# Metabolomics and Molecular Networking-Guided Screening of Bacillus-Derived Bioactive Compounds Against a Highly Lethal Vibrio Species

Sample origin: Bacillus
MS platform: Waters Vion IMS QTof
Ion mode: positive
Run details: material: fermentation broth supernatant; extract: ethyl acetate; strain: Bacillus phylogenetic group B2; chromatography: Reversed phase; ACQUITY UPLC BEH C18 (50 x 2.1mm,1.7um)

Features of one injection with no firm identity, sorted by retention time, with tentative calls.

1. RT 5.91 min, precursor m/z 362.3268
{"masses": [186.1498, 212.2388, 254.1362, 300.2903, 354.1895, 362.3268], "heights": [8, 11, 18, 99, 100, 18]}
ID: Composition C20H44NO4+; not identified further. This scan alone may not settle the call.

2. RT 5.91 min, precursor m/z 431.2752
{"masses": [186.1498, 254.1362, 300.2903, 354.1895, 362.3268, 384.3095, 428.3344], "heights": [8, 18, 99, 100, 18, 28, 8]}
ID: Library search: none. Ranked ion formulas (unconfirmed): C21H39N2O7+ (69% of fragment height).

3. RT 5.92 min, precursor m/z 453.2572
{"masses": [186.1498, 254.1362, 300.2903, 354.1895, 362.3268, 428.3344, 453.2542], "heights": [8, 18, 99, 100, 18, 8, 21], "ion": ["C10H20NO2+", "C11H21NNaO4+", "C18H38NO2+", "", "", "", "C21H38N2NaO7+ (precursor)"]}
ID: Tentative composition C21H38N2NaO7+. Estimated probability 0.65.

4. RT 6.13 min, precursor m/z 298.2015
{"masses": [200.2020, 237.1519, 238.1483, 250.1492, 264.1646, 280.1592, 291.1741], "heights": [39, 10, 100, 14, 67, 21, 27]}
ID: Tentative composition C16H28NO4+. This scan alone may not settle the call. Some main peaks are unassigned, so the spectrum may be mixed.

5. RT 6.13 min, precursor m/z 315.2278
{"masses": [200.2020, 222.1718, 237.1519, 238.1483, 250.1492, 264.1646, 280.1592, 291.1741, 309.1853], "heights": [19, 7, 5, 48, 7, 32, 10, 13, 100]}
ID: Tentative composition C16H31N2O4+. Another ion of the same compound would help confirm this. Some main peaks are unassigned, so the spectrum may be mixed.

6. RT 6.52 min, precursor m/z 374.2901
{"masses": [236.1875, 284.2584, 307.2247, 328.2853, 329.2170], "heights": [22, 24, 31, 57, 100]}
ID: Tentative composition C20H40NO5+.

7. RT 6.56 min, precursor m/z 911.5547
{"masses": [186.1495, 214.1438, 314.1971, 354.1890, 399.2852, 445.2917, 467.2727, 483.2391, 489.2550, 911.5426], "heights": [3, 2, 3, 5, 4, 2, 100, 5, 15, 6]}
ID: Tentative composition C44H80N4NaO14+. Another ion of the same compound would help confirm this. Estimated probability 0.60.

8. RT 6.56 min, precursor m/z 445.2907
{"masses": [72.0808, 186.1495, 214.1438, 232.1552, 254.1363, 314.1971, 354.1890, 399.2852, 427.2802, 445.2917], "heights": [7, 62, 45, 5, 8, 68, 100, 87, 25, 49], "ion": ["C4H10N+", "C10H20NO2+", "C11H20NO3+", "C11H22NO4+", "", "C16H28NO5+", "", "C21H39N2O5+ (CH2O2 lost)", "C22H39N2O6+ (H2O lost)", "C22H41N2O7+ (precursor)"]}
ID: Tentative composition C22H41N2O7+. Another ion of the same compound would help confirm this. Estimated probability 0.70.

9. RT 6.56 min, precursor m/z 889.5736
{"masses": [186.1495, 214.1438, 314.1971, 399.2852, 427.2802, 445.2917, 467.2625, 467.4709, 483.2391, 489.2550], "heights": [19, 14, 21, 27, 8, 15, 9, 8, 33, 100], "ion": ["C10H20NO2+", "C11H20NO3+", "C16H28NO5+", "C21H39N2O5+", "C22H39N2O6+", "C22H41N2O7+", "", "C28H59N4O+", "", ""]}
ID: Tentative composition C44H81N4O14+. Another ion of the same compound would help confirm this. Estimated probability 0.59.

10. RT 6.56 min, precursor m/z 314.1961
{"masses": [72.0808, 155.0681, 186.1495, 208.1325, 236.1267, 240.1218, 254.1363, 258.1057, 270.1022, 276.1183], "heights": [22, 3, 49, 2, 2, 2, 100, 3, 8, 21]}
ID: Tentative composition C16H28NO5+. This scan alone may not settle the call.

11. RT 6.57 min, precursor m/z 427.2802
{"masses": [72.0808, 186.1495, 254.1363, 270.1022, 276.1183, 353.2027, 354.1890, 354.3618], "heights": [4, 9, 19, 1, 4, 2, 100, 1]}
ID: Tentative composition C22H39N2O6+. This scan alone may not settle the call.

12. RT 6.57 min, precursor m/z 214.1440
{"masses": [55.0536, 72.0808, 86.0971, 155.0681, 168.1398, 172.0357, 180.0102, 186.1495, 208.1325, 214.1438], "heights": [2, 44, 2, 7, 3, 2, 2, 100, 5, 4], "ion": ["", "C4H10N+", "", "", "", "", "", "C10H20NO2+ (CO lost)", "", "C11H20NO3+ (precursor)"]}
ID: Composition C11H20NO3+; not identified further. This scan alone may not settle the call. Estimated probability 0.93.

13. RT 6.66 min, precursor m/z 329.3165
{"masses": [268.2634, 302.3051], "heights": [100, 51], "ion": ["C17H34NO+ (C2H7NO lost)", "C18H40NO2+ (HCN lost)"]}
ID: Composition C19H41N2O2+; not identified further. Estimated probability 0.99.

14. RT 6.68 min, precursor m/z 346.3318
{"masses": [268.2634, 284.2950, 346.3339], "heights": [100, 75, 12], "ion": ["C17H34NO+ (C3H10O2 lost)", "C18H38NO+ (C2H6O2 lost)", "C20H44NO3+ (precursor)"]}
ID: Composition C20H44NO3+; not identified further. Estimated probability 0.99.

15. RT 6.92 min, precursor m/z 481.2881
{"masses": [254.1378, 315.1282, 368.2042, 481.2875], "heights": [23, 21, 100, 34], "ion": ["C13H20NO4+", "", "C17H31NNaO6+", "C23H42N2NaO7+ (precursor)"]}
ID: Tentative composition C23H42N2NaO7+. Estimated probability 0.63.

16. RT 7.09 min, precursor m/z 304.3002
{"masses": [91.0544, 212.2378, 304.3005], "heights": [54, 100, 13], "ion": ["C7H7+", "C14H30N+ (C7H8 lost)", "C21H38N+ (precursor)"]}
ID: [M]+ of C21H38N: Benzododecinium, CCCCCCCCCCCC[N+](C)(C)Cc1ccccc1, or an isomer much like it. Likely class: Benzene and substituted derivatives. Estimated probability 0.97.
Structure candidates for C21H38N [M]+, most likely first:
- Benzododecinium, CCCCCCCCCCCC[N+](C)(C)Cc1ccccc1 (97%)
- none of these (3%)

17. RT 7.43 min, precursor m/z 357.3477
{"masses": [296.2954, 312.3266, 330.3377], "heights": [100, 17, 18], "ion": ["C19H38NO+ (C2H7NO lost)", "C20H42NO+ (CH3NO lost)", "C20H44NO2+ (HCN lost)"]}
ID: Composition C21H45N2O2+; not identified further. Estimated probability 0.99.

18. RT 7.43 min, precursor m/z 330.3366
{"masses": [296.2954, 312.3266, 330.3377], "heights": [100, 17, 18], "ion": ["C19H38NO+ (CH6O lost)", "C20H42NO+ (H2O lost)", "C20H44NO2+ (precursor)"]}
ID: Composition C20H44NO2+; not identified further. Estimated probability 0.98.

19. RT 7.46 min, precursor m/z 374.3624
{"masses": [298.3077, 312.3266, 374.3619], "heights": [16, 100, 20], "ion": ["", "C20H42NO+ (C2H6O2 lost)", "C22H48NO3+ (precursor)"]}
ID: Tentative composition C22H48NO3+. Estimated probability 0.86.

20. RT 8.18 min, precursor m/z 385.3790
{"masses": [324.3271, 340.3588, 358.3681], "heights": [100, 8, 10], "ion": ["C21H42NO+ (C2H7NO lost)", "C22H46NO+ (CH3NO lost)", "C22H48NO2+ (HCN lost)"]}
ID: Composition C23H49N2O2+; not identified further. Estimated probability 0.98.

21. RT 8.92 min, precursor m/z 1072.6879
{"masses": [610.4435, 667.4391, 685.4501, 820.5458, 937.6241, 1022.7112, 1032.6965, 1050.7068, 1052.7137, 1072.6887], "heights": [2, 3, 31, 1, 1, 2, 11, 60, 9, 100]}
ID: Composition C54H95N7NaO13+; not identified further. Another ion of the same compound would help confirm this.

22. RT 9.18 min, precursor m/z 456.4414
{"masses": [200.2009, 283.2643, 415.1770, 430.9162, 456.4409], "heights": [25, 100, 9, 6, 11], "ion": ["C12H26NO+", "C18H35O2+", "", "", "C28H58NO3+ (precursor)"]}
ID: Tentative composition C28H58NO3+. Estimated probability 0.87.

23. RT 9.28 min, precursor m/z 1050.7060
{"masses": [497.3516, 610.4411, 667.4442, 685.4469, 951.6431, 1032.6963, 1050.7080], "heights": [2, 3, 5, 52, 5, 8, 100], "ion": ["", "", "", "", "C49H87N6O12+ (C5H9NO lost)", "C54H94N7O12+ (H2O lost)", "C54H96N7O13+ (precursor)"]}
ID: Tentatively CCC(C)CCCCCCCCCC1CC(=O)NC(CC(=O)O)C(=O)NC(CC(C)C)C(=O)NC(CC(C)C)C(=O)NC(C(C)C)C(=O)NC(CCC(=O)O)C(=O)NC(CC(C)C)C(=O)NC(CC(C)C)C(=O)O1 or a related isomer (C54H95N7O13, [M+H]+). Likely class: Peptidomimetics. Estimated probability 0.51.

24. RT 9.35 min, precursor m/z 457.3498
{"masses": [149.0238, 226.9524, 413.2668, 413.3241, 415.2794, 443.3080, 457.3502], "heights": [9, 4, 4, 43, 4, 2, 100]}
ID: Composition C24H50NaO6+; not identified further. This scan alone may not settle the call. Estimated probability 0.92.
Structure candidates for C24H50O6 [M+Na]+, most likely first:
- CCCCCCCCCCCCCCOCCOCCOCCOCCOCCO (32%)
- CCCCCCCCCCCCOCC(C)OCC(C)OCCOCCOCCO (3%)
- none of these (65%)

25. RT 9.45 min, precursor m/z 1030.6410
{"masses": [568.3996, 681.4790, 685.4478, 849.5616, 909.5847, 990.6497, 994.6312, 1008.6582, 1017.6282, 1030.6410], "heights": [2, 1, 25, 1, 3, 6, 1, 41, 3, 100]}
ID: Tentative composition C51H89N7NaO13+. Another ion of the same compound would help confirm this.

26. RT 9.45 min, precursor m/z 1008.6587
{"masses": [455.2877, 568.3996, 667.4358, 681.4790, 685.4478, 877.5711, 909.5847, 980.6663, 990.6497, 1008.6582], "heights": [9, 4, 7, 3, 61, 5, 7, 5, 16, 100], "ion": ["", "", "", "", "", "", "", "C50H90N7O12+ (CO lost)", "C51H88N7O12+ (H2O lost)", "C51H90N7O13+ (precursor)"]}
ID: Ion C51H90N7O13+, likely [M+H]+ of C51H89N7O13; structure open. Likely class: Peptidomimetics. This scan alone may not settle the call. Estimated probability 0.73.
Structure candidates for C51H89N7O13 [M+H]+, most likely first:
- Surfactin A, CC(C)CCCCCCCC1CC(=O)NC(CCC(=O)O)C(=O)NC(CC(C)C)C(=O)NC(CC(C)C)C(=O)NC(C(C)C)C(=O)NC(CC(=O)O)C(=O)NC(CC(C)C)C(=O)NC(CC(C)C)C(=O)O1 (28%)
- CCC(C)CCCCCCC1CC(=O)NC(CCC(=O)O)C(=O)NC(CC(C)C)C(=O)NC(CC(C)C)C(=O)NC(C(C)C)C(=O)NC(CC(=O)O)C(=O)NC(CC(C)C)C(=O)NC(CC(C)C)C(=O)O1 (13%)
- APD I component b, CCCCCCCCCCC1CC(O)=NC(CCC(=O)O)C(O)=NC(CC(C)C)C(O)=NC(CC(C)C)C(O)=NC(C(C)C)C(O)=NC(CC(=O)O)C(O)=NC(CC(C)C)C(O)=NC(CC(C)C)C(=O)O1 (4%)
- none of these (55%)

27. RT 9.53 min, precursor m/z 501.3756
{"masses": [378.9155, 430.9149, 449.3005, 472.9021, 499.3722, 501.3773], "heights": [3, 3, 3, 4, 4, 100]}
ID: Tentative composition C26H54NaO7+. This scan alone may not settle the call.

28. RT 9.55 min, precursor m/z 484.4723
{"masses": [228.2333, 255.2330, 283.2639, 446.9035, 463.3030, 471.3407, 484.4722], "heights": [41, 14, 100, 8, 15, 44, 69], "ion": ["C14H30NO+", "C16H31O2+", "C18H35O2+", "", "", "", "C30H62NO3+ (precursor)"]}
ID: Composition C30H62NO3+; not identified further. This scan alone may not settle the call. Estimated probability 0.91.

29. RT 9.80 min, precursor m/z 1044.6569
{"masses": [582.4153, 685.4496, 891.5805, 909.5894, 923.6092, 994.6783, 1004.6643, 1022.6770, 1030.6423, 1044.6580], "heights": [2, 24, 2, 1, 3, 2, 7, 40, 10, 100], "ion": ["", "", "", "", "", "", "", "", "C51H89N7NaO13+ (CH2 lost)", "C52H91N7NaO13+ (precursor)"]}
ID: Tentative composition C52H91N7NaO13+. Likely class: Peptidomimetics. Estimated probability 0.79.

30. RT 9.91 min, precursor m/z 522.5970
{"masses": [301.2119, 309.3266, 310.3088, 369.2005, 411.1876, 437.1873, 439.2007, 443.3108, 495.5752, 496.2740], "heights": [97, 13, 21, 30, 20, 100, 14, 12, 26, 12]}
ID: Tentative composition C36H76N+. Some main peaks are unassigned, so the spectrum may be mixed.

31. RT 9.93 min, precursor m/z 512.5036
{"masses": [256.2643, 282.2805, 283.2642, 300.2917, 302.2154, 311.2940, 429.2951, 438.1899, 495.5752, 512.5051], "heights": [61, 43, 100, 10, 10, 11, 22, 11, 15, 47], "ion": ["C16H34NO+", "C18H36NO+", "C18H35O2+", "", "", "C20H39O2+", "", "", "", "C32H66NO3+ (precursor)"]}
ID: Tentative composition C32H66NO3+. Estimated probability 0.87.

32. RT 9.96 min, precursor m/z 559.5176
{"masses": [254.2478, 256.2643, 313.2746, 406.3314, 523.2182, 534.4874, 536.5801, 537.5846, 545.5010, 559.5171], "heights": [12, 24, 1, 1, 1, 2, 3, 1, 1, 100], "ion": ["C16H32NO+", "C16H34NO+", "", "", "", "", "", "", "C33H66N2NaO2+ (CH2 lost)", "C34H68N2NaO2+ (precursor)"]}
ID: Tentative composition C34H68N2NaO2+. Another ion of the same compound would help confirm this. Estimated probability 0.69.

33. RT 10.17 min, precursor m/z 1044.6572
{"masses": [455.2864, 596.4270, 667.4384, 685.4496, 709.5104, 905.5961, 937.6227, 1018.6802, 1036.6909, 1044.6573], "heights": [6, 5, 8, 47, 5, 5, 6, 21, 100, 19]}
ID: Tentative composition C52H91N7NaO13+. Some main peaks are unassigned, so the spectrum may be mixed.

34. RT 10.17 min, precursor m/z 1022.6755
{"masses": [455.2864, 483.3440, 596.4270, 667.4384, 685.4496, 709.5104, 905.5961, 937.6227, 1008.6961, 1018.6802], "heights": [13, 7, 10, 18, 100, 10, 10, 13, 8, 45], "ion": ["", "", "", "", "", "", "", "C48H85N6O12+ (C4H7NO lost)", "", ""]}
ID: Likely Surfactin B, CC(C)CCCCCCCCC1CC(=O)NC(CCC(=O)O)C(=O)NC(CC(C)C)C(=O)NC(CC(C)C)C(=O)NC(C(C)C)C(=O)NC(CC(=O)O)C(=O)NC(CC(C)C)C(=O)NC(CC(C)C)C(=O)O1 or a close isomer (C52H91N7O13, [M+H]+). Likely class: Peptidomimetics. Estimated probability 0.87.
